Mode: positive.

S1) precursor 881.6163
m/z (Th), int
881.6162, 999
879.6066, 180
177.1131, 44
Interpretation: Tentative composition C44H90NaO15+. This ion alone may not settle the call. Eluted at 606 s.

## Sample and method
Source given for the study: Homo sapiens
Instrument: maXis
Material: child mattress dust
Health: no asthma
Title: Mattress Dust
